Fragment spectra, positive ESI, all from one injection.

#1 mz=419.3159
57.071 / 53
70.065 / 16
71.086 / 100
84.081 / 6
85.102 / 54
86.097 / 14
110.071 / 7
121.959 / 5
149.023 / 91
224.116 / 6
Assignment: Fragments with one fitting formula: 110.071 C5H8N3+, 86.097 C5H12N+, 85.102 C6H13+, 84.081 C5H10N+, 71.086 C5H11+, 70.065 C4H8N+. Possible markers: 70.065 (proline immonium). Formula: undetermined. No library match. Eluted at 1.8 min.

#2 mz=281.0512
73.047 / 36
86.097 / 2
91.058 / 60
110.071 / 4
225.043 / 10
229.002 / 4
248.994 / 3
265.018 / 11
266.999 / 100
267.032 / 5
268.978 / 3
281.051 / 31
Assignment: Likely siloxane background ion. Estimated probability 0.95. Eluted at 1.8 min.

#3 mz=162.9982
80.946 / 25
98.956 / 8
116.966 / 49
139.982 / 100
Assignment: Likely inorganic or metal-containing ion. Estimated probability 0.80. Eluted at 1.8 min.

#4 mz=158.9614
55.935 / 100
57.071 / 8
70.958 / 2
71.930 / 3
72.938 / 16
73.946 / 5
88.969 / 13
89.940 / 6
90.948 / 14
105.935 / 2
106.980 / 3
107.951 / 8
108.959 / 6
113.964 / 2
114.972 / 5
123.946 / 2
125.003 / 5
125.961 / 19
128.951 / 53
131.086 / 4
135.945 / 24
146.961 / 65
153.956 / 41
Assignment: Likely inorganic or metal-containing ion. Estimated probability 0.80. Eluted at 1.9 min.

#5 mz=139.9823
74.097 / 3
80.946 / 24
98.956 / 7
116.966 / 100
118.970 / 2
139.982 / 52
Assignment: Likely inorganic or metal-containing ion. Estimated probability 0.80. Eluted at 1.9 min.

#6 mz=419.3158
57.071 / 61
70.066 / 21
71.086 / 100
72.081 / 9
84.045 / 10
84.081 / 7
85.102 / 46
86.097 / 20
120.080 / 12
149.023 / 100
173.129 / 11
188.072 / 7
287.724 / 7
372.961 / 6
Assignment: Fragments with one fitting formula: 173.129 C8H17N2O2+, 120.080 C8H10N+, 86.097 C5H12N+, 85.102 C6H13+, 84.081 C5H10N+, 84.045 C4H6NO+, 72.081 C4H10N+, 71.086 C5H11+, 70.066 C4H8N+. Possible markers: 86.097 (leucine or isoleucine immonium), 70.066 (proline immonium). Formula: undetermined. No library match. Eluted at 1.9 min.

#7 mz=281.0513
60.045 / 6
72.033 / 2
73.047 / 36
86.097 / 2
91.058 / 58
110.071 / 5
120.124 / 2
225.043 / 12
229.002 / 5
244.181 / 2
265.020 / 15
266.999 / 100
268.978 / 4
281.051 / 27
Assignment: Likely siloxane background ion. Estimated probability 0.95. Eluted at 1.9 min.

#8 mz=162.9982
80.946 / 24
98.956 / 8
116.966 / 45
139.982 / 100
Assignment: Likely inorganic or metal-containing ion. Estimated probability 0.80. Eluted at 1.9 min.

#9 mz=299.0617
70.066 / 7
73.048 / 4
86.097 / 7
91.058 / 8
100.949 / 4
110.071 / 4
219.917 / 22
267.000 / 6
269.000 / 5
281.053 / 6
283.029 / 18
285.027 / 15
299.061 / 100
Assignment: Losses from the precursor: H2O to 281.053. Fragments with one fitting formula: 110.071 C5H8N3+, 86.097 C5H12N+. Possible markers: 110.071 (histidine immonium), 86.097 (leucine or isoleucine immonium). Formula: undetermined. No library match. Eluted at 2.0 min.

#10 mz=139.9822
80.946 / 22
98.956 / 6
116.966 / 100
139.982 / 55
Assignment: Likely inorganic or metal-containing ion. Estimated probability 0.65. Eluted at 2.0 min.

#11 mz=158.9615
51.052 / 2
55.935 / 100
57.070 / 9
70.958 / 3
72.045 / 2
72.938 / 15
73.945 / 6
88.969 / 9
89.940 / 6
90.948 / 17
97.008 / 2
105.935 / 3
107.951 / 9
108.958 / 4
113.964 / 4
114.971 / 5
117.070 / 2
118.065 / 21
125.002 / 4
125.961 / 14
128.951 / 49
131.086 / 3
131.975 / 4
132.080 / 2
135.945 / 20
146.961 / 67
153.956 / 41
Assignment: Likely inorganic or metal-containing ion. Estimated probability 0.80. Eluted at 2.0 min.

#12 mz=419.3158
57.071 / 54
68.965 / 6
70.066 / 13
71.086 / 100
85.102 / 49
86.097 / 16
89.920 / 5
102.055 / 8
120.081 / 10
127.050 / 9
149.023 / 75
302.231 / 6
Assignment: Fragments with one fitting formula: 127.050 C5H7N2O2+, 120.081 C8H10N+, 102.055 C4H8NO2+, 86.097 C5H12N+, 85.102 C6H13+, 71.086 C5H11+, 57.071 C4H9+. Possible markers: 86.097 (leucine or isoleucine immonium). Formula: undetermined. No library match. Eluted at 2.0 min.

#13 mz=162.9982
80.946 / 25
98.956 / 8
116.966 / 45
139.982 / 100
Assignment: Likely inorganic or metal-containing ion. Estimated probability 0.80. Eluted at 2.0 min.

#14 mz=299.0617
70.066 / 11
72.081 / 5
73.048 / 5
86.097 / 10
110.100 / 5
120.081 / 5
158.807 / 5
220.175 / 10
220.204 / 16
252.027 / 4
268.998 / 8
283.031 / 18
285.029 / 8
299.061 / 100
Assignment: Fragments with one fitting formula: 86.097 C5H12N+, 72.081 C4H10N+. Possible markers: 86.097 (leucine or isoleucine immonium). Formula: undetermined. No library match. Eluted at 2.1 min.

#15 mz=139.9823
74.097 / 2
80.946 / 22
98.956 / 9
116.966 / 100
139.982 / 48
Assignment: Likely inorganic or metal-containing ion. Estimated probability 0.65. Eluted at 2.1 min.

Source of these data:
The study covers: Botrytis cinerea, Bacillus subtilis
MS platform: Q Exactive HF
Preparation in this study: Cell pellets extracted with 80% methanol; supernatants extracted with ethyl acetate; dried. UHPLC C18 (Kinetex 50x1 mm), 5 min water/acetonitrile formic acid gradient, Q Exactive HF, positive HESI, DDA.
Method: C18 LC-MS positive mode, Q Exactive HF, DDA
Study: Botrytis-Bacillus - Interaction
Repository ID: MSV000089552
